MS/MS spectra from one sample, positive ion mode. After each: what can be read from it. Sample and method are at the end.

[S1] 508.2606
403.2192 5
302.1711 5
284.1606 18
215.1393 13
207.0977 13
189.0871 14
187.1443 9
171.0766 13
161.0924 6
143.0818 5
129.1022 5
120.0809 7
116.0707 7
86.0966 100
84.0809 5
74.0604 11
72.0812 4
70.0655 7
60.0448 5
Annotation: C20H38N5O10+; most likely C20H37N5O10 as [M+H]+. No structure assigned. RT = 26 s.
Peak formulas, by exact mass: 60.0448 C2H6NO+ | 70.0655 C4H8N+ | 72.0812 C4H10N+ | 74.0604 C3H8NO+ | 84.0809 C5H10N+ | 86.0966 C5H12N+ | 116.0707 C5H10NO2+ | 120.0809 C8H10N+ | 143.0818 C6H11N2O2+ | 161.0924 C6H13N2O3+ | 171.0766 C7H11N2O3+ | 187.1443 C9H19N2O2+ | 189.0871 C7H13N2O4+ | 207.0977 C7H15N2O5+ | 215.1393 C10H19N2O3+ | 284.1606 C13H22N3O4+ | 302.1711 C13H24N3O5+ | 403.2192 C17H31N4O7+ (loss of C3H7NO3)

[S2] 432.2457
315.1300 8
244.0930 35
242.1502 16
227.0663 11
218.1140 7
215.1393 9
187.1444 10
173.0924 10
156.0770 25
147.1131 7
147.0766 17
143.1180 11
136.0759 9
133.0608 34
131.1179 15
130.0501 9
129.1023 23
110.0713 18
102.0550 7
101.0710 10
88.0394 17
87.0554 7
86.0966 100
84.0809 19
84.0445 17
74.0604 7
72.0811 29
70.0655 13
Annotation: C18H34N5O7+; most likely C18H33N5O7 as [M+H]+. No structure assigned. This scan alone may not settle the call. RT = 27 s.
Structure candidates for C18H33N5O7 [M+H]+, most likely first: 0.13 CC(C)CC(NC(=O)C(N)CCC(N)=O)C(=O)NC(C)C(=O)NC(C(=O)O)C(C)O (in silico) | 0.04 CCC(C)C(NC(=O)C(N)CCC(N)=O)C(=O)NC(C)C(=O)NC(C(=O)O)C(C)O (in silico) | 0.83 other
Peak formulas, by exact mass: 70.0655 C4H8N+ | 72.0811 C4H10N+ | 74.0604 C3H8NO+ | 84.0445 C4H6NO+ | 84.0809 C5H10N+ | 86.0966 C5H12N+ | 87.0554 C3H7N2O+ | 88.0394 C3H6NO2+ | 101.0710 C4H9N2O+ | 102.0550 C4H8NO2+ | 110.0713 C5H8N3+ | 130.0501 C5H8NO3+ | 131.1179 C6H15N2O+ | 133.0608 C4H9N2O3+ | 136.0759 C8H10NO+ | 143.1180 C7H15N2O+ | 147.0766 C5H11N2O3+ | 147.1131 C6H15N2O2+ | 156.0770 C6H10N3O2+ | 173.0924 C7H13N2O3+ | 187.1444 C9H19N2O2+ | 215.1393 C10H19N2O3+ | 218.1140 C8H16N3O4+ | 227.0663 C9H11N2O5+ | 242.1502 C11H20N3O3+ (loss of C7H14N2O4) | 244.0930 C9H14N3O5+ (loss of C9H20N2O2) | 315.1300 C12H19N4O6+ (loss of C6H15NO)

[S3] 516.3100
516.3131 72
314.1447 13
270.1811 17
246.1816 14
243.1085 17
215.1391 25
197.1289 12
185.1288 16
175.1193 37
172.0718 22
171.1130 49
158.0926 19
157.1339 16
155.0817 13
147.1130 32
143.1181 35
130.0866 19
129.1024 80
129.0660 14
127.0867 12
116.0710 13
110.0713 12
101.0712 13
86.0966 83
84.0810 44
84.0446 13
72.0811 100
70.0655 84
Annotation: Formula candidates: C25H46N3O6S+ 0.17. Fragments with one fitting formula: 172.0718 C6H10N3O3+, 171.1130 C8H15N2O2+, 158.0926 C6H12N3O2+, 157.1339 C8H17N2O+, 155.0817 C7H11N2O2+, 147.1130 C6H15N2O2+, 143.1181 C7H15N2O+, 130.0866 C6H12NO2+, 129.0660 C5H9N2O2+, 127.0867 C6H11N2O+, 116.0710 C5H10NO2+, 110.0713 C5H8N3+, 101.0712 C4H9N2O+, 86.0966 C5H12N+, 84.0810 C5H10N+, 84.0446 C4H6NO+, 72.0811 C4H10N+, 70.0655 C4H8N+. Commonly read as 86.0966 (leucine or isoleucine immonium), 84.0810 (lysine or pipecolate immonium), 70.0655 (proline immonium), though other structures fit. RT = 27 s

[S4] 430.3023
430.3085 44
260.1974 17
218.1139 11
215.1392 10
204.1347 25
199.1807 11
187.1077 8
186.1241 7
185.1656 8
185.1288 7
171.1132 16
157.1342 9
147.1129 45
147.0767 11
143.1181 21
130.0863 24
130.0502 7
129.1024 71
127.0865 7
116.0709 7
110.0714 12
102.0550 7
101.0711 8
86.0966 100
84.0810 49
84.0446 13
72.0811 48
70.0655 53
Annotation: [M+H]+ of C20H39N5O5; a weak lead is CCC(C)C(N)C(=O)NC(C(=O)NC(C)C(=O)NC(CCCCN)C(=O)O)C(C)C or something close to it. Class: Polypeptides. RT = 27 s.
Peak formulas, by exact mass: 70.0655 C4H8N+ | 72.0811 C4H10N+ | 84.0446 C4H6NO+ | 84.0810 C5H10N+ | 86.0966 C5H12N+ | 101.0711 C4H9N2O+ | 102.0550 C4H8NO2+ | 110.0714 C5H8N3+ | 116.0709 C5H10NO2+ | 127.0865 C6H11N2O+ | 130.0502 C5H8NO3+ | 130.0863 C6H12NO2+ | 143.1181 C7H15N2O+ | 147.0767 C5H11N2O3+ | 147.1129 C6H15N2O2+ | 157.1342 C8H17N2O+ | 171.1132 C8H15N2O2+ | 185.1288 C9H17N2O2+ | 185.1656 C10H21N2O+ | 186.1241 C8H16N3O2+ | 187.1077 C8H15N2O3+ | 199.1807 C11H23N2O+ | 204.1347 C8H18N3O3+ | 215.1392 C10H19N2O3+ | 218.1139 C8H16N3O4+ | 260.1974 C12H26N3O3+ (loss of C8H14N2O2)

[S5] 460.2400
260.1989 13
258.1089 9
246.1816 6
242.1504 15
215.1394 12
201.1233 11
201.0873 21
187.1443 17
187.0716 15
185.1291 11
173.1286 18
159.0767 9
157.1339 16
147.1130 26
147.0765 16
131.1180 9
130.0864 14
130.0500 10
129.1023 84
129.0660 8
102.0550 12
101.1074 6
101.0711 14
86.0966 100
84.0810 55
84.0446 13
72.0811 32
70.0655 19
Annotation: C19H34N5O8+; most likely C19H33N5O8 as [M+H]+. No structure assigned. RT = 28 s.
Peak formulas, by exact mass: 70.0655 C4H8N+ | 72.0811 C4H10N+ | 84.0446 C4H6NO+ | 84.0810 C5H10N+ | 86.0966 C5H12N+ | 101.0711 C4H9N2O+ | 101.1074 C5H13N2+ | 102.0550 C4H8NO2+ | 129.0660 C5H9N2O2+ | 130.0500 C5H8NO3+ | 130.0864 C6H12NO2+ | 131.1180 C6H15N2O+ | 147.0765 C5H11N2O3+ | 147.1130 C6H15N2O2+ | 157.1339 C8H17N2O+ | 159.0767 C6H11N2O3+ | 173.1286 C8H17N2O2+ | 185.1291 C9H17N2O2+ | 187.0716 C7H11N2O4+ | 187.1443 C9H19N2O2+ | 201.0873 C8H13N2O4+ | 201.1233 C9H17N2O3+ | 215.1394 C10H19N2O3+ | 242.1504 C11H20N3O3+ | 246.1816 C11H24N3O3+ | 258.1089 C10H16N3O5+

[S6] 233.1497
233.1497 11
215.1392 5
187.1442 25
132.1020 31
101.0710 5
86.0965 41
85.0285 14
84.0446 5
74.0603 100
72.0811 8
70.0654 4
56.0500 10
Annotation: C10H21N2O4+; most likely C10H20N2O4 as [M+H]+. No structure assigned. Class: Carboxylic acids and derivatives. RT = 29 s.
Structure candidates for C10H20N2O4 [M+H]+, most likely first: 0.30 Threonylleucine, CC(C)CC(NC(=O)C(N)C(C)O)C(=O)O | 0.10 Thr-Ile, CCC(C)C(NC(=O)C(N)C(C)O)C(=O)O | 0.60 other
Peak formulas, by exact mass: 56.0500 C3H6N+ (loss of C7H15NO4) | 70.0654 C4H8N+ (loss of C6H13NO4) | 72.0811 C4H10N+ (loss of C6H11NO4) | 74.0603 C3H8NO+ (loss of C7H13NO3) | 84.0446 C4H6NO+ (loss of C6H15NO3) | 85.0285 C4H5O2+ (loss of C6H16N2O2) | 86.0965 C5H12N+ (loss of C5H9NO4) | 101.0710 C4H9N2O+ (loss of C6H12O3) | 132.1020 C6H14NO2+ (loss of C4H7NO2) | 187.1442 C9H19N2O2+ (loss of CH2O2) | 215.1392 C10H19N2O3+ (loss of H2O) | 233.1497 C10H21N2O4+ (precursor)

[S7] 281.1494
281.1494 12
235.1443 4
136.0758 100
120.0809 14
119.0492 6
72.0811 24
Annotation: [M+H]+ of C14H20N2O4; a weak lead is Val-Tyr, CC(C)C(N)C(=O)NC(Cc1ccc(O)cc1)C(=O)O or something close to it. Class: Carboxylic acids and derivatives. RT = 30 s.
Structure candidates for C14H20N2O4 [M+H]+, most likely first: 0.22 Val-Tyr, CC(C)C(N)C(=O)NC(Cc1ccc(O)cc1)C(=O)O | 0.05 Tyrosyl-Valine, CC(C)C(NC(=O)C(N)Cc1ccc(O)cc1)C(=O)O | 0.73 other
Peak formulas, by exact mass: 72.0811 C4H10N+ | 119.0492 C8H7O+ (loss of C6H14N2O3) | 120.0809 C8H10N+ (loss of C6H11NO4) | 136.0758 C8H10NO+ (loss of C6H11NO3) | 235.1443 C13H19N2O2+ (loss of CH2O2) | 281.1494 C14H21N2O4+ (precursor)

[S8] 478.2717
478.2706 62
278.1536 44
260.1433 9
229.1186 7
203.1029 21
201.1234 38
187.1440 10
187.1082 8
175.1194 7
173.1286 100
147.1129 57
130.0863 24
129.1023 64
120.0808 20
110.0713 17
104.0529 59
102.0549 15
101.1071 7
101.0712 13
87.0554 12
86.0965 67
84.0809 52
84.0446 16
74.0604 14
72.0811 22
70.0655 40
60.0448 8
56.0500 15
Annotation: C20H40N5O6S+; most likely C20H39N5O6S as [M+H]+. No structure assigned. Class: Polypeptides. RT = 30 s.
Structure candidates for C20H39N5O6S [M+H]+, most likely first: 0.06 CCC(C)C(NC(=O)C(N)CO)C(=O)NC(CCSC)C(=O)NC(CCCCN)C(=O)O (in silico) | 0.04 CSCCC(NC(=O)C(CC(C)C)NC(=O)C(N)CO)C(=O)NC(CCCCN)C(=O)O (in silico) | 0.90 other
Peak formulas, by exact mass: 56.0500 C3H6N+ | 60.0448 C2H6NO+ | 70.0655 C4H8N+ | 72.0811 C4H10N+ | 74.0604 C3H8NO+ | 84.0446 C4H6NO+ | 84.0809 C5H10N+ | 86.0965 C5H12N+ | 87.0554 C3H7N2O+ | 101.0712 C4H9N2O+ | 101.1071 C5H13N2+ | 102.0549 C4H8NO2+ | 104.0529 C4H10NS+ | 110.0713 C5H8N3+ | 120.0808 C8H10N+ | 130.0863 C6H12NO2+ | 147.1129 C6H15N2O2+ | 173.1286 C8H17N2O2+ | 175.1194 C6H15N4O2+ | 187.1082 C8H15N2O3+ | 187.1440 C9H19N2O2+ | 201.1234 C9H17N2O3+ | 203.1029 C8H15N2O4+ | 229.1186 C10H17N2O4+ | 278.1536 C11H24N3O3S+ | 478.2706 C20H40N5O6S+ (precursor)

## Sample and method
Sample origin: Mus musculus
Mass spectrometer: Q Exactive
This injection: method: reverse phase C18, positive ESI, Q Exactive; material: jejunum; extract: methanol-water (1:1)
Title: ABX 3D Mouse Plates 1-16
